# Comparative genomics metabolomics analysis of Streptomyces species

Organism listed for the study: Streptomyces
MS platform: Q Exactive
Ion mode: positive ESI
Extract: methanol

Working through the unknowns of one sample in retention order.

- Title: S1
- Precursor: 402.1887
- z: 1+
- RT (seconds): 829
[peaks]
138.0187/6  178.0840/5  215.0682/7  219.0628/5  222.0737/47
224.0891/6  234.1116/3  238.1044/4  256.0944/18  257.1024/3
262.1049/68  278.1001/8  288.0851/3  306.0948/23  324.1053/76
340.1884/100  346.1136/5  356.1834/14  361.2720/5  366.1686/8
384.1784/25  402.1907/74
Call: [M+Na]+ of C20H29NO6; a weak lead is Homoharzianic acid, CCCC=CC=CC(O)=C1C(=O)C(CC(O)(C(=O)O)C(C)CC)N(C)C1=O or something close to it.
Peak assignments: 138.0187: C6H4NO3+; 178.0840: C8H13NNaO2+; 215.0682: C11H12NaO3+; 219.0628: C10H12NaO4+; 222.0737: C9H13NNaO4+; 224.0891: C9H15NNaO4+; 256.0944: C13H15NNaO3+; 262.1049: C12H17NNaO4+; 278.1001: C12H17NNaO5+; 306.0948: C13H17NNaO6+ (C7H12 lost); 340.1884: C19H27NNaO3+ (CH2O3 lost); 356.1834: C19H27NNaO4+ (CH2O2 lost); 384.1784: C20H27NNaO5+ (H2O lost); 402.1907: C20H29NNaO6+ (precursor)
Possible structures for C20H29NO6 [M+Na]+ (probability): Homoharzianic acid, CCCC=CC=CC(O)=C1C(=O)C(CC(O)(C(=O)O)C(C)CC)N(C)C1=O (0.37); other (0.63)

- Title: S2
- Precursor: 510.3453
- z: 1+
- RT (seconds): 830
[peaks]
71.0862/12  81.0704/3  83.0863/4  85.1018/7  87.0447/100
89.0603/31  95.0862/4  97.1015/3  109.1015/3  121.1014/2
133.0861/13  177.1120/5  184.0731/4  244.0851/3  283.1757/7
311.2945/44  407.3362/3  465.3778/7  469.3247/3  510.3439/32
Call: By mass alone: 133.0861 C6H13O3+, 89.0603 C4H9O2+, 87.0447 C4H7O2+, 85.1018 C6H13+, 71.0862 C5H11+. Commonly read as 89.0603 (polyethylene glycol unit), though other structures fit. Candidate ion formulas, none certain: C25H52NO7S+ (89% of fragment height).

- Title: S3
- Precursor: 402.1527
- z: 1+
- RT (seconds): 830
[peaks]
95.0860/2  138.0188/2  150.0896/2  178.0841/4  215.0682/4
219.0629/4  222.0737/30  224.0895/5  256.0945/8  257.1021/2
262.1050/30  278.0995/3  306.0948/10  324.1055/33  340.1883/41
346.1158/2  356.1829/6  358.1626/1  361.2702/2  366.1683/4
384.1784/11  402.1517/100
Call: Ion C19H25NNaO7+, likely [M+Na]+ of C19H25NO7; structure open. Another ion of the same compound would help confirm this.
Peak assignments: 95.0860: C7H11+; 138.0188: C6H4NO3+; 150.0896: C7H13NNaO+; 178.0841: C8H13NNaO2+; 215.0682: C11H12NaO3+; 219.0629: C10H12NaO4+; 222.0737: C9H13NNaO4+; 224.0895: C9H15NNaO4+; 256.0945: C13H15NNaO3+; 257.1021: C12H17O6+; 262.1050: C12H17NNaO4+; 306.0948: C13H17NNaO6+ (C6H8O lost); 324.1055: C13H19NNaO7+ (C6H6 lost); 402.1517: C19H25NNaO7+ (precursor)

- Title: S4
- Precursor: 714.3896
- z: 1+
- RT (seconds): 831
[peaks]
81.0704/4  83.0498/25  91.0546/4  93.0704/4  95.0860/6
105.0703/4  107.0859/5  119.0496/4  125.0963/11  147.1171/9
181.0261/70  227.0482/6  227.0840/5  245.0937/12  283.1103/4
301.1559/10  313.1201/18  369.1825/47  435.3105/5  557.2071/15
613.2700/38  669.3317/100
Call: By mass alone: 147.1171 C11H15+, 125.0963 C8H13O+, 107.0859 C8H11+, 95.0860 C7H11+, 83.0498 C5H7O+.

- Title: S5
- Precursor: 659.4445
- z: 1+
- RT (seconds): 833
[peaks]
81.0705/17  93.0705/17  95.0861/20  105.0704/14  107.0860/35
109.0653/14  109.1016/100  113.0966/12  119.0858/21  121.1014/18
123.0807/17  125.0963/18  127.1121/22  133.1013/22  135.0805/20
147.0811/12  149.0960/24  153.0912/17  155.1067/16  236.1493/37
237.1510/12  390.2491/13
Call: By mass alone: 155.1067 C9H15O2+, 149.0960 C10H13O+, 135.0805 C9H11O+, 133.1013 C10H13+, 127.1121 C8H15O+, 125.0963 C8H13O+, 123.0807 C8H11O+, 121.1014 C9H13+, 119.0858 C9H11+, 113.0966 C7H13O+, 109.1016 C8H13+, 109.0653 C7H9O+, 107.0860 C8H11+, 105.0704 C8H9+, 95.0861 C7H11+, 93.0705 C7H9+, 81.0705 C6H9+.

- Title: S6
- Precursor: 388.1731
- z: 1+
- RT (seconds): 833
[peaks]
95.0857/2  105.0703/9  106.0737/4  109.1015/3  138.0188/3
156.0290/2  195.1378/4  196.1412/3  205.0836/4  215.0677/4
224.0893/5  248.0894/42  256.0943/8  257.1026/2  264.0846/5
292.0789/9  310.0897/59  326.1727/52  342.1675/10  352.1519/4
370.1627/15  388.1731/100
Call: Ion C19H27NNaO6+, likely [M+Na]+ of C19H27NO6; structure open.
Peak assignments: 105.0703: C8H9+; 109.1015: C8H13+; 138.0188: C6H4NO3+; 195.1378: C12H19O2+; 205.0836: C10H14NaO3+; 215.0677: C11H12NaO3+; 224.0893: C9H15NNaO4+; 248.0894: C11H15NNaO4+; 256.0943: C13H15NNaO3+; 264.0846: C11H15NNaO5+; 326.1727: C18H25NNaO3+ (CH2O3 lost); 342.1675: C18H25NNaO4+ (CH2O2 lost); 370.1627: C19H25NNaO5+ (H2O lost); 388.1731: C19H27NNaO6+ (precursor)
Possible structures for C19H27NO6 [M+Na]+ (probability): Harzianic acid, CCCC=CC=CC(O)=C1C(=O)C(CC(O)(C(=O)O)C(C)C)N(C)C1=O (0.44); CCCC=CC=CC(O)=C1C(=O)NC(CC(O)(C(=O)O)C(C)CC)C1=O (in silico) (0.03); other (0.53)

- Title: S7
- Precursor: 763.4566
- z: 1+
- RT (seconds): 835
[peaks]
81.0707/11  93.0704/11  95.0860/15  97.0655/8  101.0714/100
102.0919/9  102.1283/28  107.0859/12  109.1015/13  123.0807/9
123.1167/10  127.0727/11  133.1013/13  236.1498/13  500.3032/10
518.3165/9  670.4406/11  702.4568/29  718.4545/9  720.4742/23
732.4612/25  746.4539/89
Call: By mass alone: 133.1013 C10H13+, 123.1167 C9H15+, 123.0807 C8H11O+, 109.1015 C8H13+, 107.0859 C8H11+, 102.1283 C6H16N+, 102.0919 C5H12NO+, 101.0714 C4H9N2O+, 97.0655 C6H9O+, 95.0860 C7H11+, 93.0704 C7H9+.

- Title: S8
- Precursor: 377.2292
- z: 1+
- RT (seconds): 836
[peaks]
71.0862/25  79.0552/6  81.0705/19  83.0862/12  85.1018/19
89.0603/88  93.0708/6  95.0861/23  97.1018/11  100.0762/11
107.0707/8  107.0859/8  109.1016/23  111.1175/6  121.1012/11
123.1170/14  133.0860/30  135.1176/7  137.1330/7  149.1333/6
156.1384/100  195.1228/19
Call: By mass alone: 156.1384 C9H18NO+, 149.1333 C11H17+, 137.1330 C10H17+, 135.1176 C10H15+, 133.0860 C6H13O3+, 123.1170 C9H15+, 121.1012 C9H13+, 111.1175 C8H15+, 109.1016 C8H13+, 107.0859 C8H11+, 107.0707 C4H11O3+, 100.0762 C5H10NO+, 97.1018 C7H13+, 95.0861 C7H11+, 89.0603 C4H9O2+, 85.1018 C6H13+, 83.0862 C6H11+, 81.0705 C6H9+, 71.0862 C5H11+. Commonly read as 133.0860 (polyethylene glycol unit), 89.0603 (polyethylene glycol unit), though other structures fit. Candidate ion formulas, none certain: C17H33N2O7+ (97% of fragment height).

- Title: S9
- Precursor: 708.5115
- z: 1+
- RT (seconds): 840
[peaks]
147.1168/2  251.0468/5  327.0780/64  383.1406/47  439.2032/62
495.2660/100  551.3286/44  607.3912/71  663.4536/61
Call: Candidate ion formulas, none certain: C44H71NO4P+ (98% of fragment height).

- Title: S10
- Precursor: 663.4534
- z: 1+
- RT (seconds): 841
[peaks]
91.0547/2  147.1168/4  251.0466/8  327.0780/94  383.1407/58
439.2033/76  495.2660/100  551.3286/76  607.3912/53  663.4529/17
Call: Precursor loses C4H8 to 607.3912. Candidate ion formulas, none certain: C42H64O4P+ (100% of fragment height). If right, neutral C42H63O4P, [M+H]+. Under C42H64O4P+: fragments: 607.3912 C38H56O4P+, 551.3286 C34H48O4P+, 495.2660 C30H40O4P+, 439.2033 C26H32O4P+, 383.1407 C22H24O4P+, 327.0780 C18H16O4P+, 251.0466 C12H12O4P+, 147.1168 C11H15+.

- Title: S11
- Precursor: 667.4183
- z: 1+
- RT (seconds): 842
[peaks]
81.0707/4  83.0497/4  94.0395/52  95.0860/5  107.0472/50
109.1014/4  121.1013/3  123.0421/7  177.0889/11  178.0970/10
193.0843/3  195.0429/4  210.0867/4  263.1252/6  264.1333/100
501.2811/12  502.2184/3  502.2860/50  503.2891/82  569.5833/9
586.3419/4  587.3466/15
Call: Best ion formula, uncertain: C38H60NaO8+. A better scan would help confirm this.
Peak assignments: 81.0707: C6H9+; 95.0860: C7H11+; 107.0472: C5H8NaO+; 109.1014: C8H13+; 123.0421: C5H8NaO2+; 177.0889: C9H14NaO2+; 263.1252: C13H20NaO4+

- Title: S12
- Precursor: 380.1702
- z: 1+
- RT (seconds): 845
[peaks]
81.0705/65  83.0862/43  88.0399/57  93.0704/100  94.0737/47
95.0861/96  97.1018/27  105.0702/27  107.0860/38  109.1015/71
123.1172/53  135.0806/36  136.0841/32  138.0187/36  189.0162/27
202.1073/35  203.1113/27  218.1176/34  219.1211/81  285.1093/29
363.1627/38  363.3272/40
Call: Best ion formula, uncertain: C19H26NO7+.
Peak assignments: 81.0705: C6H9+; 83.0862: C6H11+; 88.0399: C3H6NO2+; 93.0704: C7H9+; 95.0861: C7H11+; 97.1018: C7H13+; 105.0702: C8H9+; 107.0860: C8H11+; 109.1015: C8H13+; 123.1172: C9H15+; 135.0806: C9H11O+; 138.0187: C6H4NO3+; 202.1073: C9H16NO4+; 218.1176: C13H16NO2+

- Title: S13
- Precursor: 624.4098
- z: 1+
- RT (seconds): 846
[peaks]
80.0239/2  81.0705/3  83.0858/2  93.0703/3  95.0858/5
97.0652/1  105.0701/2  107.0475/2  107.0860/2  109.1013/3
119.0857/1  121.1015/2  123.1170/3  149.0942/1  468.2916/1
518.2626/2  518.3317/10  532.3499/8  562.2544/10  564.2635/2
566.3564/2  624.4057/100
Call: Best ion formula, uncertain: C40H56NaO4+. What was isolated is the M+1 isotope of that ion.

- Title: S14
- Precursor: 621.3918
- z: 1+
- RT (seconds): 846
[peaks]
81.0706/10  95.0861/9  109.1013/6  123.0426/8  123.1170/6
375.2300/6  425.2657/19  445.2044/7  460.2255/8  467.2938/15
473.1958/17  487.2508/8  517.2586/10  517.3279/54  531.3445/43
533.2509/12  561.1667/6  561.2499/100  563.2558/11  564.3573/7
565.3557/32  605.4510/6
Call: Best ion formula, uncertain: C40H54NaO4+. Another ion of the same compound would help confirm this. Some main peaks are unassigned, so the spectrum may be mixed.

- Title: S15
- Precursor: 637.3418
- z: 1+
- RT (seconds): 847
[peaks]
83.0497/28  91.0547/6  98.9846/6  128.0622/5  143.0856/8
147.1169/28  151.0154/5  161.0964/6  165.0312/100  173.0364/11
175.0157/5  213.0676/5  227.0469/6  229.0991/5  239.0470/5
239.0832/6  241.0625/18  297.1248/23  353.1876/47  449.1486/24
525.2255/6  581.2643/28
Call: By mass alone: 147.1169 C11H15+, 143.0856 C11H11+, 91.0547 C7H7+, 83.0497 C5H7O+.

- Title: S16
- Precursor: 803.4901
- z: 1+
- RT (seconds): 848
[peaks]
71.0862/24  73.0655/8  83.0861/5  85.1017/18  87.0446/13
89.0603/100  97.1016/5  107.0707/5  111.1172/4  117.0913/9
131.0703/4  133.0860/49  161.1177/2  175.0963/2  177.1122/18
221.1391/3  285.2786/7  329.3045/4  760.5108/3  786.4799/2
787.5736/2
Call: Ion C43H72NaO12+, likely [M+Na]+ of C43H72O12; structure open. Another ion of the same compound would help confirm this.
Peak assignments: 71.0862: C5H11+; 73.0655: C4H9O+; 83.0861: C6H11+; 85.1017: C6H13+; 87.0446: C4H7O2+; 97.1016: C7H13+; 107.0707: C4H11O3+; 111.1172: C8H15+; 117.0913: C6H13O2+; 285.2786: C18H37O2+

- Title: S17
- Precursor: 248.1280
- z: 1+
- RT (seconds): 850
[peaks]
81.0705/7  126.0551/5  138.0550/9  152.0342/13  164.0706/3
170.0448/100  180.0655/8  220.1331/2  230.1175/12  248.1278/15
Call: Ion formula C14H18NO3+; adduct and structure open. Some main peaks are unassigned, so the spectrum may be mixed.

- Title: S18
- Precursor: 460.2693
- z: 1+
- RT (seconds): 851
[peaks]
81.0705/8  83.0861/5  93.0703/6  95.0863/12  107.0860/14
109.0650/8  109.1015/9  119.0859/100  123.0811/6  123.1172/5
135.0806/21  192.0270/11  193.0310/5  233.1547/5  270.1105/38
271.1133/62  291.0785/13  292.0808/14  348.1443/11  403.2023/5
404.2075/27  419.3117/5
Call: Best ion formula, uncertain: C26H38NO6+.
Peak assignments: 81.0705: C6H9+; 83.0861: C6H11+; 93.0703: C7H9+; 95.0863: C7H11+; 107.0860: C8H11+; 109.0650: C7H9O+; 109.1015: C8H13+; 119.0859: C9H11+; 123.0811: C8H11O+; 123.1172: C9H15+; 135.0806: C9H11O+; 233.1547: C15H21O2+; 270.1105: C13H18O6+•; 348.1443: C18H22NO6+; 404.2075: C22H30NO6+ (C4H8 lost)
Possible structures for C26H37NO6 [M+H]+ (probability): Militarinone A, CCC(C)CC(C)C=C(C)C=CC=CC(=O)c1c(O)c(C2(O)CCC(O)CC2)cn(O)c1=O (0.10); CCC(C)CC(C)C=C(C)C=CC=CC(=O)c1c(O)n(O)cc(C2(O)CCC(O)CC2)c1=O (0.04); other (0.86)

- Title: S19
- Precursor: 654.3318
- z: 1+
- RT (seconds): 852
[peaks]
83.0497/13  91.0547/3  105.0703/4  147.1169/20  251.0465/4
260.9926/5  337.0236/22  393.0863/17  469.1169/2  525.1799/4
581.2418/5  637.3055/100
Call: [M+NH4]+ of C33H50O8P2; best candidate, uncertain: CC(C)(C)c1ccc(OP2(=O)OCC3(CO2)COP(=O)(Oc2ccc(C(C)(C)C)cc2C(C)(C)C)OC3)c(C(C)(C)C)c1.
Peak assignments: 83.0497: C5H7O+; 147.1169: C11H15+; 260.9926: C5H11O8P2+; 337.0236: C11H15O8P2+; 393.0863: C15H23O8P2+; 525.1799: C25H35O8P2+; 637.3055: C33H51O8P2+ (NH3 lost)
Possible structures for C33H50O8P2 [M+NH4]+ (probability): CC(C)(C)c1ccc(OP2(=O)OCC3(CO2)COP(=O)(Oc2ccc(C(C)(C)C)cc2C(C)(C)C)OC3)c(C(C)(C)C)c1 (0.61); other (0.39)

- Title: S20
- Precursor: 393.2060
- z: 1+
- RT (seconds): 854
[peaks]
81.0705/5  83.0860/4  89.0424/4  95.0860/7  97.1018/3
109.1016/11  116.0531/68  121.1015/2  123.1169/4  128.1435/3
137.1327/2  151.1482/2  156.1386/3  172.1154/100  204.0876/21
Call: Ion C18H37N2OS3+, likely [M+H]+ of C18H36N2OS3; structure open.
Peak assignments: 81.0705: C6H9+; 83.0860: C6H11+; 95.0860: C7H11+; 109.1016: C8H13+; 116.0531: C5H10NS+; 123.1169: C9H15+; 172.1154: C9H18NS+; 204.0876: C9H18NS2+
Possible structures for C18H36N2OS3 [M+H]+ (probability): CCCCN(CCCC)C(=O)SSC(=S)N(CCCC)CCCC (in silico) (0.10); CCCCN(CCCC)C(=S)S(=O)C(=S)N(CCCC)CCCC (in silico) (0.05); other (0.85)

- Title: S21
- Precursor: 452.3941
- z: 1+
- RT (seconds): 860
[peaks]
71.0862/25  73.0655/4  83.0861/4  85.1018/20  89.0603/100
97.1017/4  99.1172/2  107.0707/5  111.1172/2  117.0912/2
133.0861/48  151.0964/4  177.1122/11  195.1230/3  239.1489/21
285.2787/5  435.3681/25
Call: Likely CCCCCCCCCCCCCCOCCOCCOCCOCCOCCO or a close isomer (C24H50O6, [M+NH4]+).
Peak assignments: 71.0862: C5H11+; 85.1018: C6H13+; 97.1017: C7H13+; 107.0707: C4H11O3+; 151.0964: C6H15O4+; 239.1489: C10H23O6+; 435.3681: C24H51O6+ (NH3 lost)
Possible structures for C24H50O6 [M+NH4]+ (probability): CCCCCCCCCCCCCCOCCOCCOCCOCCOCCO (0.72); other (0.28)

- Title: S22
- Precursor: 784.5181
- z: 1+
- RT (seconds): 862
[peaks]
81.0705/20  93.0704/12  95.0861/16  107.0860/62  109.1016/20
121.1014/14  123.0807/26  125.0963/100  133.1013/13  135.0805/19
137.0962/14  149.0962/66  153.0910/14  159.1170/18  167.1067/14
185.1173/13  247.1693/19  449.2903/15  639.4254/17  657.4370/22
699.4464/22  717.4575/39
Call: [M+NH4]+ of C42H70O12; a weak lead is COC1CC(CC2CCC(C)C(C(C)C(=O)O)O2)OC2(OC(C)(C3CCC(C)(C4OC(C5OC(O)(COC(C)=O)C(C)CC5C)CC4C)O3)CC2C)C1C or something close to it.
Peak assignments: 81.0705: C6H9+; 93.0704: C7H9+; 95.0861: C7H11+; 107.0860: C8H11+; 109.1016: C8H13+; 121.1014: C9H13+; 123.0807: C8H11O+; 125.0963: C8H13O+; 133.1013: C10H13+; 135.0805: C9H11O+; 137.0962: C9H13O+; 149.0962: C10H13O+; 153.0910: C9H13O2+; 159.1170: C12H15+; 167.1067: C10H15O2+; 185.1173: C10H17O3+; 247.1693: C16H23O2+; 449.2903: C26H41O6+; 639.4254: C39H59O7+; 657.4370: C39H61O8+; 699.4464: C41H63O9+ (CH11NO3 lost); 717.4575: C41H65O10+ (CH9NO2 lost)
Possible structures for C42H70O12 [M+NH4]+ (probability): COC1CC(CC2CCC(C)C(C(C)C(=O)O)O2)OC2(OC(C)(C3CCC(C)(C4OC(C5OC(O)(COC(C)=O)C(C)CC5C)CC4C)O3)CC2C)C1C (0.39); other (0.61)
